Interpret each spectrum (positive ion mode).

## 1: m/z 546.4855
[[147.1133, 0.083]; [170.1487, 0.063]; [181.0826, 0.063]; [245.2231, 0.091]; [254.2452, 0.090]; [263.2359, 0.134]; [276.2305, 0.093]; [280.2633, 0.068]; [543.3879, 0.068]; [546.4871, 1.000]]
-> Tentative composition C33H65NNaO3+. Likely class: Fatty Acyls. Another ion of the same compound would help confirm this. Retention 8.2 min.
Peak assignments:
- 254.2452 = C16H32NO+
- 263.2359 = C18H31O+
- 276.2305 = C18H30NO+
- 280.2633 = C18H34NO+
- 546.4871 = C33H65NNaO3+ precursor

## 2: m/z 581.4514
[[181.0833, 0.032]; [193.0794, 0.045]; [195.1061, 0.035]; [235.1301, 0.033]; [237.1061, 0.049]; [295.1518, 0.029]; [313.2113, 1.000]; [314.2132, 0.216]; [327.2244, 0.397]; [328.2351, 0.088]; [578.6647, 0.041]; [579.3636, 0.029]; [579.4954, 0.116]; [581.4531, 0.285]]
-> [M+Na]+ of C36H62O4; probably Ricinoleic acid-C18:3, CCCCCC=CCC=CCC=CCCCCC(=O)OC(CC=CCCCCCCCC(=O)O)CCCCCC or a near isomer. Another ion of the same compound would help confirm this. Retention 8.3 min.
Peak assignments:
- 237.1061 = C11H18NaO4+
- 327.2244 = C20H32NaO2+
- 581.4531 = C36H62NaO4+ precursor

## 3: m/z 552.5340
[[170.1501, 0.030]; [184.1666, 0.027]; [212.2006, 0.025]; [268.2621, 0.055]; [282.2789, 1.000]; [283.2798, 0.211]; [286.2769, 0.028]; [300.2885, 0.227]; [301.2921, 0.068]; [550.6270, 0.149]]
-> Tentative composition C35H70NO3+. Retention 8.3 min.
Peak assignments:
- 268.2621 = C17H34NO+
- 282.2789 = C18H36NO+
- 300.2885 = C18H38NO2+

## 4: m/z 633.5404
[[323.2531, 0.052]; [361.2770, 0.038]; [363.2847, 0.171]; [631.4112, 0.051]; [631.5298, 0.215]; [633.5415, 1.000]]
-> Tentative formulas, best first: C40H73O5+ (score 0.09, explains 73%). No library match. Retention 8.4 min.

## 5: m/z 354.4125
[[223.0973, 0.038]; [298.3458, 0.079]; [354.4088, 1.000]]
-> Tentative composition C24H52N+. A better scan would help confirm this. Retention 8.6 min.
Peak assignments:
- 298.3458 = C20H44N+ loss of C4H8
- 354.4088 = C24H52N+ precursor

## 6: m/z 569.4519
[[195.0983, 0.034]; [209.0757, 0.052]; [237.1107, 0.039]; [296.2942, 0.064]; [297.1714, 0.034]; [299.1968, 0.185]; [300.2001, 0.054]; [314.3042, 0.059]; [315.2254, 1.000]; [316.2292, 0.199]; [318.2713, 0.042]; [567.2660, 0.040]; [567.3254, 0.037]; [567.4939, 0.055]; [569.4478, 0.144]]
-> Tentative formulas, best first: C32H61N2O6+ (score 0.21, explains 75%). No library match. Retention 8.6 min.

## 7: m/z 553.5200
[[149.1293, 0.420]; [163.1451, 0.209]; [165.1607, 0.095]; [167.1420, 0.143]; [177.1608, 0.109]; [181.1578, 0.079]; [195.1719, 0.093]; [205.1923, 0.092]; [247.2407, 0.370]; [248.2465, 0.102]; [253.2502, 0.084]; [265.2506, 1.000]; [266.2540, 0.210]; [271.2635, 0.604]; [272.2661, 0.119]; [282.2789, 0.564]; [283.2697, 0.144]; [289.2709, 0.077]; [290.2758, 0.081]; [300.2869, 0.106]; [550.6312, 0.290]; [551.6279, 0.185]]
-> Composition C35H69O4+; not identified further. Some main peaks are unassigned, so the spectrum may be mixed. Retention 8.7 min.

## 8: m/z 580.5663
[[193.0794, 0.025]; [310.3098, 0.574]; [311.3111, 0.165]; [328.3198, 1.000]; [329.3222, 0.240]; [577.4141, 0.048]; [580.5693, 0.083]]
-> Tentative composition C37H74NO3+. Retention 8.7 min.
Peak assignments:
- 310.3098 = C20H40NO+
- 328.3198 = C20H42NO2+

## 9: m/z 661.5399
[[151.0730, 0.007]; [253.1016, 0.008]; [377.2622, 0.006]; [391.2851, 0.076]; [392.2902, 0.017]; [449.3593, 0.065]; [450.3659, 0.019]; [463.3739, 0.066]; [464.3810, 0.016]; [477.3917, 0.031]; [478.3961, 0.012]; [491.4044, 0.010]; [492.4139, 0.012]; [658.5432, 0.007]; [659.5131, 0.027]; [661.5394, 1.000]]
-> Tentative composition C41H73O6+. Likely class: Glycerolipids. Retention 8.8 min.
Peak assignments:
- 151.0730 = C9H11O2+
- 377.2622 = C23H37O4+
- 449.3593 = C28H49O4+
- 463.3739 = C29H51O4+ loss of C12H22O2
- 477.3917 = C30H53O4+ loss of C11H20O2
- 491.4044 = C31H55O4+ loss of C10H18O2
- 661.5394 = C41H73O6+ precursor

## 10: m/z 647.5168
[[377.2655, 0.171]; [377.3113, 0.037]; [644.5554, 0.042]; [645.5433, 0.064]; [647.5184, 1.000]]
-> Tentative composition C38H72NaO6+. Retention 9.1 min.
Peak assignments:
- 377.2655 = C21H38NaO4+
- 647.5184 = C38H72NaO6+ precursor

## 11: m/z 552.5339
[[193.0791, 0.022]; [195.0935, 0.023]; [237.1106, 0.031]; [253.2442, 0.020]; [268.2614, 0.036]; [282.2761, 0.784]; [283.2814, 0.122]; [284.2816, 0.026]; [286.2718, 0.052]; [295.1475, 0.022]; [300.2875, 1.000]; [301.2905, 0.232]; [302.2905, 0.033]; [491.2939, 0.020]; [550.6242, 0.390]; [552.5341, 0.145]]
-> Tentative composition C35H70NO3+. Retention 9.1 min.
Peak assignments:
- 282.2761 = C18H36NO+
- 286.2718 = C17H36NO2+
- 300.2875 = C18H38NO2+
- 552.5341 = C35H70NO3+ precursor

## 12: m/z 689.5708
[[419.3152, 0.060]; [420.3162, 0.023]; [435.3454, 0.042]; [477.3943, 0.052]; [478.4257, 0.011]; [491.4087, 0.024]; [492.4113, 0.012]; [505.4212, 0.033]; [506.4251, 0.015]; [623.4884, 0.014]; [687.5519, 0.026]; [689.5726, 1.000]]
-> Tentative composition C43H77O6+. Retention 9.7 min.
Peak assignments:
- 419.3152 = C26H43O4+
- 435.3454 = C27H47O4+
- 477.3943 = C30H53O4+
- 491.4087 = C31H55O4+ loss of C12H22O2
- 505.4212 = C32H57O4+ loss of C11H20O2
- 689.5726 = C43H77O6+ precursor

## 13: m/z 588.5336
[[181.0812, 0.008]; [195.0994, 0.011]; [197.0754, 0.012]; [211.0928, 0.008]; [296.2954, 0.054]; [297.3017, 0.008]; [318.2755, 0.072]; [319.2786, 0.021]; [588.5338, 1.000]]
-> Tentative composition C36H71NNaO3+. Another ion of the same compound would help confirm this. Retention 9.8 min.

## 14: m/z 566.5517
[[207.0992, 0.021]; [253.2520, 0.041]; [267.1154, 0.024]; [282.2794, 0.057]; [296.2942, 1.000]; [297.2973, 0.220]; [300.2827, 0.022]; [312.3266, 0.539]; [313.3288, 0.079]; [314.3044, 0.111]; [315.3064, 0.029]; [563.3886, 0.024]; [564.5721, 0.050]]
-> Probably Cer 36:1;O2, C36H71NO3, as [M+H]+. Retention 9.8 min.
Peak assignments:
- 253.2520 = C17H33O+
- 282.2794 = C18H36NO+
- 296.2942 = C19H38NO+
- 312.3266 = C20H42NO+
- 314.3044 = C19H40NO2+

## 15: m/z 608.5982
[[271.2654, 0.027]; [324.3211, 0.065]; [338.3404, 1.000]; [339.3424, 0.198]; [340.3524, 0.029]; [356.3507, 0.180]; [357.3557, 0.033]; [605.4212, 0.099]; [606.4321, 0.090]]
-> Tentative composition C39H78NO3+. Retention 10.1 min.
Peak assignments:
- 324.3211 = C21H42NO+
- 338.3404 = C22H44NO+
- 356.3507 = C22H46NO2+

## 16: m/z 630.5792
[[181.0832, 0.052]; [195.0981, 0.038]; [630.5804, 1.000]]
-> Tentative composition C39H77NNaO3+. Another ion of the same compound would help confirm this. Retention 10.2 min.

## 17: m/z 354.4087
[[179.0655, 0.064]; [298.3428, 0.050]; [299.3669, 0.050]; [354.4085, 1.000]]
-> Tentative composition C24H52N+. Retention 10.2 min.

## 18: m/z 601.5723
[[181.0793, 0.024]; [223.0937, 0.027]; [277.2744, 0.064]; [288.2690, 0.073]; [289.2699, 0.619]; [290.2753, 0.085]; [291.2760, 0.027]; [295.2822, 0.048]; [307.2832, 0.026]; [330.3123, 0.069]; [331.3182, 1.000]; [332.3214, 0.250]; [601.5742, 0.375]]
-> Tentative formulas, best first: C37H77O5+ (score 0.15, explains 52%). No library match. Retention 11.0 min.

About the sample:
MS platform: maXis
This injection: run type: standard; material: synthetic acyl ester mixture with fatty acid C17:0; method: LC-MS/MS, maXis Q-ToF, positive mode
Title: Synthetic mixtures of acyl esters
